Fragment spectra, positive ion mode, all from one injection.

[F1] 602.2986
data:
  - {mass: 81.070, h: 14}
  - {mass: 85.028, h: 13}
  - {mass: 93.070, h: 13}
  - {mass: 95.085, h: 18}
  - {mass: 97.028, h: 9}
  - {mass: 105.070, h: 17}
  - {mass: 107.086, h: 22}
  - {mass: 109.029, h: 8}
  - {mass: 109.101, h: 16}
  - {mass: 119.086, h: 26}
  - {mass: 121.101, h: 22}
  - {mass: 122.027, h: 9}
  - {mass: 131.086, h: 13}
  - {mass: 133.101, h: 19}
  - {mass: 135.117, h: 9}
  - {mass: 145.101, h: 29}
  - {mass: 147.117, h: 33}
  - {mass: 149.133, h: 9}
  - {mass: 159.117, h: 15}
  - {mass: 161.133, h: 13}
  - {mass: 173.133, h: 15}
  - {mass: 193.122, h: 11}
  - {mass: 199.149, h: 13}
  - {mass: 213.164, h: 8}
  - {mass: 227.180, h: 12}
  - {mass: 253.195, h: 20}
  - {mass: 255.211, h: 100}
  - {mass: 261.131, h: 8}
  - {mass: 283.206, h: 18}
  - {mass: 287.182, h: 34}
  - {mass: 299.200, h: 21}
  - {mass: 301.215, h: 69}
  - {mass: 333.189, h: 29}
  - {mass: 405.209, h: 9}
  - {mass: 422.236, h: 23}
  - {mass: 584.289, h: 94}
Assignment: Ion formula probably C29H48NO10S+. Confidence 0.53. RT = 8.7 min.
Peak assignments: 584.289 C29H46NO9S+ loss of H2O; 422.236 C23H36NO4S+; 405.209 C23H33O4S+; 333.189 C20H29O2S+; 301.215 C20H29O2+; 299.200 C20H27O2+; 287.182 C19H27S+; 283.206 C20H27O+; 261.131 C16H21OS+; 255.211 C19H27+; 253.195 C19H25+; 227.180 C17H23+; 213.164 C16H21+; 199.149 C15H19+; 193.122 C12H17O2+; 173.133 C13H17+; 161.133 C12H17+; 159.117 C12H15+; 149.133 C11H17+; 147.117 C11H15+; 145.101 C11H13+; 135.117 C10H15+; 133.101 C10H13+; 131.086 C10H11+; 122.027 C3H8NO2S+; 121.101 C9H13+; 119.086 C9H11+; 109.101 C8H13+; 109.029 C6H5O2+; 107.086 C8H11+; 105.070 C8H9+; 97.028 C5H5O2+; 95.085 C7H11+; 93.070 C7H9+; 85.028 C4H5O2+; 81.070 C6H9+

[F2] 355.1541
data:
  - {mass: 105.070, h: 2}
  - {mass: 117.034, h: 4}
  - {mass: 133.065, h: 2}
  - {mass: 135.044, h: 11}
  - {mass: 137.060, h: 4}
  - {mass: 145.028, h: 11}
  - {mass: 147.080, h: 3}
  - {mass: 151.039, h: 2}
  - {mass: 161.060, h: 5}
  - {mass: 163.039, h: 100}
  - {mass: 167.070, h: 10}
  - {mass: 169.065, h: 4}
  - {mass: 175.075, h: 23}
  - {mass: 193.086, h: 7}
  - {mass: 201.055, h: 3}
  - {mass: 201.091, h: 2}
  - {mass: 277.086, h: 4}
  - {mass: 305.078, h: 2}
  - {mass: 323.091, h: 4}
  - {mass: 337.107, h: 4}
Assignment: Ion formula probably C21H23O5+. Confidence 0.64. RT = 8.8 min.
Peak assignments: 193.086 C11H13O3+; 175.075 C11H11O2+; 169.065 C12H9O+; 167.070 C9H11O3+; 163.039 C9H7O3+; 161.060 C10H9O2+; 145.028 C9H5O2+; 137.060 C8H9O2+; 135.044 C8H7O2+; 117.034 C8H5O+

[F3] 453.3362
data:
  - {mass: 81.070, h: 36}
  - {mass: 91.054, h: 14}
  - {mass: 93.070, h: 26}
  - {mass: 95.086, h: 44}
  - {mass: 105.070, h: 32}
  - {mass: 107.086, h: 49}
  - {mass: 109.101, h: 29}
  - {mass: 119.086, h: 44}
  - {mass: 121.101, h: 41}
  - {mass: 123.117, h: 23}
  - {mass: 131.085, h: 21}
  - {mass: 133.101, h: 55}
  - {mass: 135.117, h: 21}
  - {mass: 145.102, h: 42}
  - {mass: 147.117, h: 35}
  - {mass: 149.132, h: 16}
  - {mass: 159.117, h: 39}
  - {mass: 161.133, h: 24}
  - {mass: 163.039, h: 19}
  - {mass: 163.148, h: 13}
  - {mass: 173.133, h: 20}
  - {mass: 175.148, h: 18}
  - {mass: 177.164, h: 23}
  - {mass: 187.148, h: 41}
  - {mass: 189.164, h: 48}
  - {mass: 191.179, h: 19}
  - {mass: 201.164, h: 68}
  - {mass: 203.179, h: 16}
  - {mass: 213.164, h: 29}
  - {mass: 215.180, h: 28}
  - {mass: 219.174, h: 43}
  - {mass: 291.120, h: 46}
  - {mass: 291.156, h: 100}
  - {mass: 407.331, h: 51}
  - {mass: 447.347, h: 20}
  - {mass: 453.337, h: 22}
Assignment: Composition C30H45O3+; not identified further. Confidence 1.00. RT = 8.8 min.
Peak assignments: 453.337 C30H45O3+ precursor; 407.331 C29H43O+ loss of CH2O2; 219.174 C15H23O+; 215.180 C16H23+; 213.164 C16H21+; 203.179 C15H23+; 201.164 C15H21+; 191.179 C14H23+; 189.164 C14H21+; 187.148 C14H19+; 177.164 C13H21+; 175.148 C13H19+; 173.133 C13H17+; 163.148 C12H19+; 163.039 C9H7O3+; 161.133 C12H17+; 159.117 C12H15+; 149.132 C11H17+; 147.117 C11H15+; 145.102 C11H13+; 135.117 C10H15+; 133.101 C10H13+; 131.085 C10H11+; 123.117 C9H15+; 121.101 C9H13+; 119.086 C9H11+; 109.101 C8H13+; 107.086 C8H11+; 105.070 C8H9+; 95.086 C7H11+; 93.070 C7H9+; 91.054 C7H7+; 81.070 C6H9+

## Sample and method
Source: Solanum lycopersicum
Acquired on: Q Exactive
Study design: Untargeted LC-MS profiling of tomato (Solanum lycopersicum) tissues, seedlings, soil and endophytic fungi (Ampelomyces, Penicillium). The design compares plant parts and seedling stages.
Extract: methanol-water (1:1)
Method: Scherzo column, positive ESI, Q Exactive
Material: Stem
Title: Tomato Endophyte Positive Mode
